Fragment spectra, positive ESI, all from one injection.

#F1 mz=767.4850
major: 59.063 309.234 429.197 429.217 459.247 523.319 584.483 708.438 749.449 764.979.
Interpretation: Tentative composition C40H73NaO10P+. This ion alone may not settle the call. tR 5.0 min.

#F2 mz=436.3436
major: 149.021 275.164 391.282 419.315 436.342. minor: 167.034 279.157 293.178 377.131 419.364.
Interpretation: Likely formula C26H42O4 ([M+NH4]+, ion C26H46NO4+). Class: Benzene and substituted derivatives. A better scan would help confirm this. Confidence 0.87. tR 5.0 min.
Peak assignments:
- 436.342: precursor
- 419.315: C26H43O4+ loss of NH3
- 391.282: C24H39O4+ loss of C2H7N
- 279.157: C16H23O4+
- 167.034: C8H7O4+

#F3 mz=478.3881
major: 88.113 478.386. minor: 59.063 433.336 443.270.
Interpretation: Ranked ion formulas (unconfirmed): C29H52NO4+ (score 0.56, explains 46%). Top candidate: [M+H]+ of C29H51NO4. Small ions: 88.113 C5H14N+. tR 5.1 min.

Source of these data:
Organism: Homo sapiens
This injection: strain: HuH-7 Lok; material: cultured hepatoma cells; medium: delipidated serum DMEM; treatment: oleic acid 200 uM; time: 24 h; method: positive mode QTOF lipidomics; genotype: non-targeting shRNA control
Data set: Metabolomics Workbench ST000678 - GNPS - Functional genomics study on Non Alcoholic fatty liver disease (NAFLD)
Tags: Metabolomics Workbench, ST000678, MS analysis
